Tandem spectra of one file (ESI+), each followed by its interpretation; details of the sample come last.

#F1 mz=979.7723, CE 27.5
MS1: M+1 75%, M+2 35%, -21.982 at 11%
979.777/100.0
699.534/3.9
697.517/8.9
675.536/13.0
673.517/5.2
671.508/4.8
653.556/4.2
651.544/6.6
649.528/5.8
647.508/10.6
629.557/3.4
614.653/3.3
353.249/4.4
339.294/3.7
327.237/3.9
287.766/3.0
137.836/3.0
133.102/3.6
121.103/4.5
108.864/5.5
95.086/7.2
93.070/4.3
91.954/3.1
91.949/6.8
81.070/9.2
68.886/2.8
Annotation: Tentative composition C63H104NaO6+. Estimated probability 0.58. RT = 1230 s.
Peaks:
  979.777 C63H104NaO6+ precursor
  653.556 C43H73O4+
  629.557 C41H73O4+
  133.102 C10H13+
  121.103 C9H13+
  95.086 C7H11+
  93.070 C7H9+
  81.070 C6H9+

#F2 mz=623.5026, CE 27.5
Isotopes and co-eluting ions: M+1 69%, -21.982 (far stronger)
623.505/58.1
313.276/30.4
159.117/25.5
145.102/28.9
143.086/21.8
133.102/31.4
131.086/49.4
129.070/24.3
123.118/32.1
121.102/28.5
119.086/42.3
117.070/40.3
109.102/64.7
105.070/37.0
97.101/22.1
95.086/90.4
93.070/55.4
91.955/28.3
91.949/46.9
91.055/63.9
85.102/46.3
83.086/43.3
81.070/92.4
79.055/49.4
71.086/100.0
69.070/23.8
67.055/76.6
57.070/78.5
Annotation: Tentative composition C41H67O4+. RT = 1230 s.
Peaks:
  623.505 C41H67O4+ precursor
  313.276 C19H37O3+
  159.117 C12H15+
  145.102 C11H13+
  143.086 C11H11+
  133.102 C10H13+
  131.086 C10H11+
  129.070 C10H9+
  123.118 C9H15+
  121.102 C9H13+
  119.086 C9H11+
  117.070 C9H9+
  109.102 C8H13+
  105.070 C8H9+
  97.101 C7H13+
  95.086 C7H11+
  93.070 C7H9+
  91.055 C7H7+
  85.102 C6H13+
  83.086 C6H11+
  81.070 C6H9+
  79.055 C6H7+
  71.086 C5H11+
  69.070 C5H9+
  67.055 C5H7+
  57.070 C4H9+

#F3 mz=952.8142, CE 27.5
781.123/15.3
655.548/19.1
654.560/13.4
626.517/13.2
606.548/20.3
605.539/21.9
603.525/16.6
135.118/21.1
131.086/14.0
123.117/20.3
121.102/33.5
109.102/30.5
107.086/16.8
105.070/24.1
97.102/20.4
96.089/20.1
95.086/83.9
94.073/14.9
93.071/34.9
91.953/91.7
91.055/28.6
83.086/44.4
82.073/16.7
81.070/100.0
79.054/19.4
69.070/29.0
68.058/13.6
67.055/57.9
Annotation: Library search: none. Formula: undetermined. Small ions: 135.118 C10H15+, 131.086 C10H11+, 123.117 C9H15+, 121.102 C9H13+, 109.102 C8H13+, 107.086 C8H11+, 105.070 C8H9+, 97.102 C7H13+, 95.086 C7H11+, 93.071 C7H9+, 91.055 C7H7+, 83.086 C6H11+, 81.070 C6H9+, 79.054 C6H7+, 69.070 C5H9+, 67.055 C5H7+. Often a marker: 91.055 (benzyl or tropylium); isomers are possible. RT = 1230 s

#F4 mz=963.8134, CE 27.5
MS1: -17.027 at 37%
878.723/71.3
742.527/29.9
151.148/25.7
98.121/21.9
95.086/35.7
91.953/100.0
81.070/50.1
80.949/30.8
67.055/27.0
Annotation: Tentative composition C61H107N2O6+. Another ion of the same compound would help confirm this. Estimated probability 0.68. RT = 1230 s.
Peaks:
  878.723 C56H96NO6+
  151.148 C11H19+
  95.086 C7H11+
  81.070 C6H9+
  67.055 C5H7+

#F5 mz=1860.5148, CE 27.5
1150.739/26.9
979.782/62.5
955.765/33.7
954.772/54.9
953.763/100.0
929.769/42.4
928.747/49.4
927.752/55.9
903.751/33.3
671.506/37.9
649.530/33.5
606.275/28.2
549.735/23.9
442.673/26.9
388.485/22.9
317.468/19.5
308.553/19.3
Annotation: Ion formula C120H204NaO12+; adduct and structure open. Another ion of the same compound would help confirm this. Much of the strong signal is not assigned to this ion. RT = 1230 s

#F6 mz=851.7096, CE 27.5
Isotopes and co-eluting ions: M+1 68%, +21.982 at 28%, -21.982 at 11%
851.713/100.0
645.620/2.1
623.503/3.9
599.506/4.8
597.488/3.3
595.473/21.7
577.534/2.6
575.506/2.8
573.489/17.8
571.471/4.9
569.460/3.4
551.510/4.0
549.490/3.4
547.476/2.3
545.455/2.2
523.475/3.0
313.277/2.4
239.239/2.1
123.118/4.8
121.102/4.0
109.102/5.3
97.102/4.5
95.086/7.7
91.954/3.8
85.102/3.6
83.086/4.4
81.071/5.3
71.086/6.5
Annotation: Likely formula C53H96O6 ([M+Na]+, ion C53H96NaO6+). Class: Glycerolipids. Estimated probability 0.84. RT = 1232 s.
Peaks:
  851.713 C53H96NaO6+ precursor
  623.503 C39H68NaO4+
  595.473 C37H64NaO4+
  551.510 C35H67O4+
  313.277 C19H37O3+
  239.239 C16H31O+
  123.118 C9H15+
  121.102 C9H13+
  109.102 C8H13+
  97.102 C7H13+
  95.086 C7H11+
  85.102 C6H13+
  83.086 C6H11+
  81.071 C6H9+
  71.086 C5H11+

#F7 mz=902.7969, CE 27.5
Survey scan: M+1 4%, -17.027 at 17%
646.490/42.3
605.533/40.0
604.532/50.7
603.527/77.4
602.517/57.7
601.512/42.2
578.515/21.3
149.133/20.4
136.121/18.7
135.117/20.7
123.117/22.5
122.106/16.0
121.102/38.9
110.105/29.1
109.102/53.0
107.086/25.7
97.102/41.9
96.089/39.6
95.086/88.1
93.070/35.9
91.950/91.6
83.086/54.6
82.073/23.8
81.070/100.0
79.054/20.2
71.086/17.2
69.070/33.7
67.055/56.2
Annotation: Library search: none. Formula: undetermined. Small ions: 149.133 C11H17+, 135.117 C10H15+, 123.117 C9H15+, 121.102 C9H13+, 109.102 C8H13+, 107.086 C8H11+, 97.102 C7H13+, 95.086 C7H11+, 93.070 C7H9+, 83.086 C6H11+, 81.070 C6H9+, 79.054 C6H7+, 71.086 C5H11+, 69.070 C5H9+, 67.055 C5H7+. RT = 1232 s

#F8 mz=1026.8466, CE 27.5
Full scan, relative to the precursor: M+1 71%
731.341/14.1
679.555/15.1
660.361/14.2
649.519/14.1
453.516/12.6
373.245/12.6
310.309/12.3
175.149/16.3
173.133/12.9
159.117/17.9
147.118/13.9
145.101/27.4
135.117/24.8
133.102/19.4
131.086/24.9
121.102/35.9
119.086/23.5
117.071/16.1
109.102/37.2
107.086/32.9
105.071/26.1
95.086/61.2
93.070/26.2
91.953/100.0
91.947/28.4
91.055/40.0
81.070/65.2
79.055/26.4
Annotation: Tentative composition C67H112NO6+. Estimated probability 0.64. RT = 1232 s.
Peaks:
  649.519 C43H69O4+
  310.309 C20H40NO+
  175.149 C13H19+
  173.133 C13H17+
  159.117 C12H15+
  147.118 C11H15+
  145.101 C11H13+
  135.117 C10H15+
  133.102 C10H13+
  131.086 C10H11+
  121.102 C9H13+
  119.086 C9H11+
  117.071 C9H9+
  109.102 C8H13+
  107.086 C8H11+
  105.071 C8H9+
  95.086 C7H11+
  93.070 C7H9+
  91.055 C7H7+
  81.070 C6H9+
  79.055 C6H7+

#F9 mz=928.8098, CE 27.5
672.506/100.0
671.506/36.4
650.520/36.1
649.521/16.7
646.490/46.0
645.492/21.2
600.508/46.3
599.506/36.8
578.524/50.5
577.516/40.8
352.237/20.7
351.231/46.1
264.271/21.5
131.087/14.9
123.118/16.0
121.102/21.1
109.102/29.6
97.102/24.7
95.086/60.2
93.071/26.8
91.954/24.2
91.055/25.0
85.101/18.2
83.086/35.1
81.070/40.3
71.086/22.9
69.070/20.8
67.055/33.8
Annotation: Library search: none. Formula: undetermined. Small ions: 131.087 C10H11+, 123.118 C9H15+, 121.102 C9H13+, 109.102 C8H13+, 97.102 C7H13+, 95.086 C7H11+, 93.071 C7H9+, 91.055 C7H7+, 85.101 C6H13+, 83.086 C6H11+, 81.070 C6H9+, 71.086 C5H11+, 69.070 C5H9+, 67.055 C5H7+. Often a marker: 91.055 (benzyl or tropylium); isomers are possible. The spectrum may be mixed. RT = 1233 s

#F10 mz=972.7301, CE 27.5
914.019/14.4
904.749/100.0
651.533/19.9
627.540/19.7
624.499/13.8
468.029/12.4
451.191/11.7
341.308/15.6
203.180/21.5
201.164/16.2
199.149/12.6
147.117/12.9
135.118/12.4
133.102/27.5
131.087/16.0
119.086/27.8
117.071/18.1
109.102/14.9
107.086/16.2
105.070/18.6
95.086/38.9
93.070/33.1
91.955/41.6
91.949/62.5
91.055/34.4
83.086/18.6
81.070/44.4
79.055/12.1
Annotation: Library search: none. Formula: undetermined. Small ions: 135.118 C10H15+, 133.102 C10H13+, 131.087 C10H11+, 119.086 C9H11+, 117.071 C9H9+, 109.102 C8H13+, 107.086 C8H11+, 105.070 C8H9+, 95.086 C7H11+, 93.070 C7H9+, 91.055 C7H7+, 83.086 C6H11+, 81.070 C6H9+, 79.055 C6H7+. Often a marker: 91.055 (benzyl or tropylium); isomers are possible. The spectrum may be mixed. RT = 1233 s

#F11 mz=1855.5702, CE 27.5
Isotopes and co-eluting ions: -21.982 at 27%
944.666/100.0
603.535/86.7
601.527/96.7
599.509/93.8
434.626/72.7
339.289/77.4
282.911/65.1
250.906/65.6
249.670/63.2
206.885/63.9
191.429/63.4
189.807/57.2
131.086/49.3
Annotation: Ion formula C120H208NO12+; adduct and structure open. Another ion of the same compound would help confirm this. Much of the strong signal is not assigned to this ion. RT = 1233 s

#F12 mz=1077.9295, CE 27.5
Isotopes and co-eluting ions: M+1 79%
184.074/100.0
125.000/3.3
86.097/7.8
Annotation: Tentative composition C65H126N2O7P+. Estimated probability 0.64. RT = 1235 s.
Peaks:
  184.074 C5H15NO4P+
  86.097 C5H12N+

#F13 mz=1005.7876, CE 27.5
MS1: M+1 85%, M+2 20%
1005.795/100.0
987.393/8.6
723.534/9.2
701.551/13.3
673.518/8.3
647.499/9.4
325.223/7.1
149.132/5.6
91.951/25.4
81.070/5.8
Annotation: Ion formula C65H106NaO6+; adduct and structure open. Class: Glycerolipids. Another ion of the same compound would help confirm this. Estimated probability 0.96. RT = 1235 s.
Peaks:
  1005.795 C65H106NaO6+ precursor
  647.499 C41H68NaO4+
  81.070 C6H9+

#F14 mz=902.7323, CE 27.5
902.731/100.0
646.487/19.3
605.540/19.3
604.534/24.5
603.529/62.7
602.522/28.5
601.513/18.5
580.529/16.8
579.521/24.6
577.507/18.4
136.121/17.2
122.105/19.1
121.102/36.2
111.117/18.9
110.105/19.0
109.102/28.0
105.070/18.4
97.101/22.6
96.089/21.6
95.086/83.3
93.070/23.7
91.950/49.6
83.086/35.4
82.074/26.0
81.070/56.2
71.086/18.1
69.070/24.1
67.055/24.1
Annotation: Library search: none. Formula: undetermined. Small ions: 121.102 C9H13+, 111.117 C8H15+, 109.102 C8H13+, 105.070 C8H9+, 97.101 C7H13+, 95.086 C7H11+, 93.070 C7H9+, 83.086 C6H11+, 81.070 C6H9+, 71.086 C5H11+, 69.070 C5H9+, 67.055 C5H7+. The spectrum may be mixed. RT = 1235 s

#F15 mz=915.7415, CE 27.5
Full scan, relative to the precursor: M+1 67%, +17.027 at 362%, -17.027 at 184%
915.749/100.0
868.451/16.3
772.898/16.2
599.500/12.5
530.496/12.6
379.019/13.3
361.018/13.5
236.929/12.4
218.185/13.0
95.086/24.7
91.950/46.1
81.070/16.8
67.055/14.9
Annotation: Ion formula C58H100NaO6+; adduct and structure open. Another ion of the same compound would help confirm this. RT = 1235 s

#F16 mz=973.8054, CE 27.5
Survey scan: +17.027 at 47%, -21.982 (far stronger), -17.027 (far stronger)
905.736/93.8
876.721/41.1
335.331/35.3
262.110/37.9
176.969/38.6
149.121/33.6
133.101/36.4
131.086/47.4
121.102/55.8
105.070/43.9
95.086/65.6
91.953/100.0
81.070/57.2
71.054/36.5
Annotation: Ion formula C63H106NO6+; adduct and structure open. Class: Glycerolipids. What was isolated is the M+1 isotope of that ion. Estimated probability 0.96. RT = 1235 s

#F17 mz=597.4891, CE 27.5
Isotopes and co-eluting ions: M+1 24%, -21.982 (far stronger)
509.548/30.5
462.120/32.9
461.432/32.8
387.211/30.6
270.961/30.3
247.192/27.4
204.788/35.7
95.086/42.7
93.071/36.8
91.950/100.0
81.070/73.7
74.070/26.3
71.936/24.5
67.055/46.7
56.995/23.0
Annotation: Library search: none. Formula: undetermined. Small ions: 95.086 C7H11+, 93.071 C7H9+, 81.070 C6H9+, 67.055 C5H7+. RT = 1235 s

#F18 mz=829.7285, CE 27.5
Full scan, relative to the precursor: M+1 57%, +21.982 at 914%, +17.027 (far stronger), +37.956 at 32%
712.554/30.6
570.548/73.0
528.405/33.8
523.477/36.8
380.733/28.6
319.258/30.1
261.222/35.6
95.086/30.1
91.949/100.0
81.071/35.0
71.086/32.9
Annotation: Tentative composition C53H97O6+. Much of the strong signal is not assigned to this ion. RT = 1235 s

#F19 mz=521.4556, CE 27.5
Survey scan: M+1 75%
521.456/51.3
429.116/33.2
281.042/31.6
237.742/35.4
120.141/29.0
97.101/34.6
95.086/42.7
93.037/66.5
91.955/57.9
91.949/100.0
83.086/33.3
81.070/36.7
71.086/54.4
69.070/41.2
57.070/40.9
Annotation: Tentative composition C33H61O4+. Much of the strong signal is not assigned to this ion. RT = 1236 s

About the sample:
Mass spectrometer: Thermo Q Exactive Orbitrap
Run type: pooled QC
Run details: material: Blood (plasma); chromatography: Reversed phase; Thermo Acclaim C30 (150 x 2.1mm,3um)
Data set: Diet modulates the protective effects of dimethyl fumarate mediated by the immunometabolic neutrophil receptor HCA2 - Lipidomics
